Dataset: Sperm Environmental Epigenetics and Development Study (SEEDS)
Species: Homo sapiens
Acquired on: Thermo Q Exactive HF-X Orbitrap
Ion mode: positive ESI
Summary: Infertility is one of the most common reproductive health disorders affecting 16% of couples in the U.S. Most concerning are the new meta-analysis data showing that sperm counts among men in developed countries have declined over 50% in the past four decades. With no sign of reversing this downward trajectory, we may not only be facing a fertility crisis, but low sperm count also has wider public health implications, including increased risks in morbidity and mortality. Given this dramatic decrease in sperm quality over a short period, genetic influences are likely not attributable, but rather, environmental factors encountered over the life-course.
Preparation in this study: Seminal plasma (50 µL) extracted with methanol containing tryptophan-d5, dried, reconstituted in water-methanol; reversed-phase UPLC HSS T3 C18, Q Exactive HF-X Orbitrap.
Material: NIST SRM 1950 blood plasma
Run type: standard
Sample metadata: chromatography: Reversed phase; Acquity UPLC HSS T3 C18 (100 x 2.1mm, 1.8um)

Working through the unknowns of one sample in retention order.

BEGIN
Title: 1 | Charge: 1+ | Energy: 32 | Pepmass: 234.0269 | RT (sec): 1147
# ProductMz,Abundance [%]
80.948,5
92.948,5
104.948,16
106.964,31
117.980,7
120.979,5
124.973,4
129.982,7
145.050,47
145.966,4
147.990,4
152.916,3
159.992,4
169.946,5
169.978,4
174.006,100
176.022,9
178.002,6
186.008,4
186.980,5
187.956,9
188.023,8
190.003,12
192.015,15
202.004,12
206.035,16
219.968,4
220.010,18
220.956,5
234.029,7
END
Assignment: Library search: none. No confident formula. Losses from the precursor: C2H4O2 to 174.006. By mass alone: 145.050 C6H9O4+. The spectrum may be mixed.

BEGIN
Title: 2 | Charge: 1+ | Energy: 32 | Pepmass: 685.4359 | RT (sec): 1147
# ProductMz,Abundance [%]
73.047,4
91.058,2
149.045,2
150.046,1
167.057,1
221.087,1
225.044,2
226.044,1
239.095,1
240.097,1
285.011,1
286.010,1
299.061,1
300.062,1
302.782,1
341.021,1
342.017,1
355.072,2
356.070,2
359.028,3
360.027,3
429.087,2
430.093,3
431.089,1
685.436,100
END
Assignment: Composition C42H63NaO4P+; not identified further. Another ion of the same compound would help confirm this.

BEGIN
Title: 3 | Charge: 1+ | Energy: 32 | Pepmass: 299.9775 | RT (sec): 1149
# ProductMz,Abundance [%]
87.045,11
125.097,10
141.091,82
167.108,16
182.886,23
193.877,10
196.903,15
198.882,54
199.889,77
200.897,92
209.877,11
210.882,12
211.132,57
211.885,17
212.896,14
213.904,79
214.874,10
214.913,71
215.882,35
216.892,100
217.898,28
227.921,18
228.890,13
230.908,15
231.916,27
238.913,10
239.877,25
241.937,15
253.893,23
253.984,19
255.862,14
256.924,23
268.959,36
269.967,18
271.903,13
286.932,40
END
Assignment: Reads as inorganic or metal-containing ion. The spectrum may be mixed.

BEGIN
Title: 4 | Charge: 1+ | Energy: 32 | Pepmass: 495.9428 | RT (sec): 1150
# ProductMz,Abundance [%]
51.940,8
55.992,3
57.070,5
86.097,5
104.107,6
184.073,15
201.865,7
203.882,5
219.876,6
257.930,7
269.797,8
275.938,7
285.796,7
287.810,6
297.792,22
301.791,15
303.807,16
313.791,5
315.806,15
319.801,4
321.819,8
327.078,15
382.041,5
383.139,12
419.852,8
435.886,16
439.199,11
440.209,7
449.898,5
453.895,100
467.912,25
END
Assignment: Reads as inorganic or metal-containing ion.

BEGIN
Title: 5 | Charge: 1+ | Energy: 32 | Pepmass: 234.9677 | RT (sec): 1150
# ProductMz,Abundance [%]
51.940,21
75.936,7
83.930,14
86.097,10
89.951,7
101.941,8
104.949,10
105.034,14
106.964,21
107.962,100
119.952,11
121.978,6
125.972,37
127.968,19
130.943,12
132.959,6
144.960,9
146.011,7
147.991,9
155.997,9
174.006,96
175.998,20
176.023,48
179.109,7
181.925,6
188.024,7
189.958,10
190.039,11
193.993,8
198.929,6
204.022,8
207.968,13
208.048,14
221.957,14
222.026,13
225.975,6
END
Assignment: Reads as inorganic or metal-containing ion.

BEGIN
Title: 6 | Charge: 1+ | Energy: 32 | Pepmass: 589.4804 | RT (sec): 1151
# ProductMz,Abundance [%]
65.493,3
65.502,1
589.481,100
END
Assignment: Composition C35H66NaO5+; not identified further. Another ion of the same compound would help confirm this.

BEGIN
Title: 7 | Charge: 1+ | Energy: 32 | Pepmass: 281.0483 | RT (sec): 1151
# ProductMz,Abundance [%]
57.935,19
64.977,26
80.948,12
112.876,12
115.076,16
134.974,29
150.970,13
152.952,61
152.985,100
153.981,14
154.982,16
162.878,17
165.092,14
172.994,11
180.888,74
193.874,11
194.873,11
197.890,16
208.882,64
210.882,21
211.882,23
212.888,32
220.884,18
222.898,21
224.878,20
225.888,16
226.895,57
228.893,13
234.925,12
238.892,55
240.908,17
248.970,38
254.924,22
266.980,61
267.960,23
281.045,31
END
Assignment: Reads as inorganic or metal-containing ion.

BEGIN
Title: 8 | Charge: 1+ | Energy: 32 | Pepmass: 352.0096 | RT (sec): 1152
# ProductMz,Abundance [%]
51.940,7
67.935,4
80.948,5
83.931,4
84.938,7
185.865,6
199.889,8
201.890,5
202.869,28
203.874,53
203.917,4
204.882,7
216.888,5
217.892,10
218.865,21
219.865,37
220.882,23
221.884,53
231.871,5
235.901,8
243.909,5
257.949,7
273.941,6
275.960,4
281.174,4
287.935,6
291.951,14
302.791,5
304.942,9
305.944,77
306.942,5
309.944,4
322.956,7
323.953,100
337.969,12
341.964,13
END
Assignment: Reads as inorganic or metal-containing ion. The spectrum may be mixed.

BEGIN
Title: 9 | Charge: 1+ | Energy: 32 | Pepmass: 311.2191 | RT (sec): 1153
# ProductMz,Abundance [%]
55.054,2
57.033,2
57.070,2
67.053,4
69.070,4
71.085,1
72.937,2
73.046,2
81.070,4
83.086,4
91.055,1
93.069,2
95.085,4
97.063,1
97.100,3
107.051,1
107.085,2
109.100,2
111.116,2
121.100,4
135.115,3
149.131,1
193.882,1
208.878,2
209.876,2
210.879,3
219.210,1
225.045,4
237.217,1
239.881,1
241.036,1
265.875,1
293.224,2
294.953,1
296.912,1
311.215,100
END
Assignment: Likely magnesium adduct ion: MgC18H32ONa+. This scan alone may not settle the call.

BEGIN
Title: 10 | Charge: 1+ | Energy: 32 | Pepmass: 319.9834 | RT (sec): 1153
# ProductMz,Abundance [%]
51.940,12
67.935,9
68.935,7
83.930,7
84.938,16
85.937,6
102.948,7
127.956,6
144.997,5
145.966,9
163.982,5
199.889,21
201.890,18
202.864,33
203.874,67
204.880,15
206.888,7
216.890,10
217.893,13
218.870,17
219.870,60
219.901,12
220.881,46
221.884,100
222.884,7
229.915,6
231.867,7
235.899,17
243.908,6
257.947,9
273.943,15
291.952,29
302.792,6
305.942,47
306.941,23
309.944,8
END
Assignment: Reads as inorganic or metal-containing ion.

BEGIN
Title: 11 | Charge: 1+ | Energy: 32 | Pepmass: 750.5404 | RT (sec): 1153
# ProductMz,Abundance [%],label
55.055,6,C4H7+
57.070,5,C4H9+
67.055,13,C5H7+
69.034,8,C4H5O+
69.070,10,C5H9+
79.054,7,C6H7+
81.070,18,C6H9+
83.086,9,C6H11+
93.070,11,C7H9+
95.086,19,C7H11+
97.065,11,C6H9O+
97.101,7,C7H13+
107.086,7,C8H11+
109.101,10,C8H13+
120.966,81,
121.102,9,C9H13+
123.118,4,C9H15+
135.117,8,C10H15+
145.998,12,C2H6NNaO3P+
146.981,12,C2H5NaO4P+
163.977,4,
164.008,100,C2H8NNaO4P+
176.993,7,C3H7NaO5P+
184.074,7,
307.300,20,C21H39O+
414.274,6,C20H42NNaO4P+
439.222,20,C21H37NaO6P+
445.271,4,
587.538,7,
609.524,14,
625.568,15,C39H78O3P+
626.557,6,
627.526,3,
707.498,46,C39H73NaO7P+
750.543,51,C41H78NNaO7P+ (precursor)
END
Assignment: Best ion formula, uncertain: C41H78NNaO7P+. Likely class: Glycerophospholipids.

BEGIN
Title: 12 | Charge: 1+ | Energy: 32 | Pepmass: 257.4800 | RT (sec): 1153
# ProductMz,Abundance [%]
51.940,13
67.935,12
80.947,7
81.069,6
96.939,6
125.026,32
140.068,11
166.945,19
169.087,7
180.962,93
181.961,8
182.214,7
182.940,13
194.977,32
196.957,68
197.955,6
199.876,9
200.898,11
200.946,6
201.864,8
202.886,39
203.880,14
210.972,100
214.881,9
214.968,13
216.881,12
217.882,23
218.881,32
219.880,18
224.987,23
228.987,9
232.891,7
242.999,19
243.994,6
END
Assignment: Reads as inorganic or metal-containing ion. The spectrum may be mixed.

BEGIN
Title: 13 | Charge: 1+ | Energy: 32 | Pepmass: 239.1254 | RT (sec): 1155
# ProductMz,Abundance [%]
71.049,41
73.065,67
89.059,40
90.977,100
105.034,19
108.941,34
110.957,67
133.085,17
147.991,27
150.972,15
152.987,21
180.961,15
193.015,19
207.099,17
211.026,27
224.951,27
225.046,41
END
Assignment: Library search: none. No confident formula. By mass alone: 89.059 C4H9O2+, 73.065 C4H9O+, 71.049 C4H7O+. The spectrum may be mixed.

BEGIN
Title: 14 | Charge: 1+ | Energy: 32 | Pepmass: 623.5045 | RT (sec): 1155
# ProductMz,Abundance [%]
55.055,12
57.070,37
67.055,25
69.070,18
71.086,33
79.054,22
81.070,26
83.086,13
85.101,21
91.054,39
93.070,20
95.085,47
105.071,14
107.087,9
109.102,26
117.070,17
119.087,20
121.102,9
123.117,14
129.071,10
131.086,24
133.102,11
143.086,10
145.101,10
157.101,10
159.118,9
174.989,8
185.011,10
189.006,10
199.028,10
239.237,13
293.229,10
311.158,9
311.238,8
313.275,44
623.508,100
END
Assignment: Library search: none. Formula candidates: C41H67O4+, score 0.51. If C41H67O4+: fragment formulas: 313.275 C19H37O3+, 311.238 C22H31O+, 239.237 C16H31O+, 159.118 C12H15+, 157.101 C12H13+, 145.101 C11H13+, 143.086 C11H11+, 133.102 C10H13+, 131.086 C10H11+, 123.117 C9H15+, 121.102 C9H13+, 119.087 C9H11+, 117.070 C9H9+, 109.102 C8H13+, 107.087 C8H11+, 105.071 C8H9+, 95.085 C7H11+, 93.070 C7H9+, 91.054 C7H7+, 85.101 C6H13+, 83.086 C6H11+, 81.070 C6H9+, 79.054 C6H7+, 71.086 C5H11+, 69.070 C5H9+, 67.055 C5H7+, 57.070 C4H9+, 55.055 C4H7+.

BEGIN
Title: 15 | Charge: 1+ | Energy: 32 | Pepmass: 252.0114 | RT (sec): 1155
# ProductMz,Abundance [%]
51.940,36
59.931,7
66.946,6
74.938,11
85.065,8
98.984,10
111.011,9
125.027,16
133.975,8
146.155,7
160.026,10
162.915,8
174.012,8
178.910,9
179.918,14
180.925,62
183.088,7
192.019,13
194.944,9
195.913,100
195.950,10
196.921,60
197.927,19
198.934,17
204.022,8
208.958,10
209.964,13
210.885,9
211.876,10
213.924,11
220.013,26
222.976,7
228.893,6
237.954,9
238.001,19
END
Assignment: Reads as inorganic or metal-containing ion.

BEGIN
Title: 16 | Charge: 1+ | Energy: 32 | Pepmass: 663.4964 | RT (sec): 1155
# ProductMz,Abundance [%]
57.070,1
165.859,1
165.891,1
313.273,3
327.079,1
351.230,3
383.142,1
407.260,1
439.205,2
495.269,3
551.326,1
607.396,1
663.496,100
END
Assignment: Composition C41H68NaO5+; not identified further.
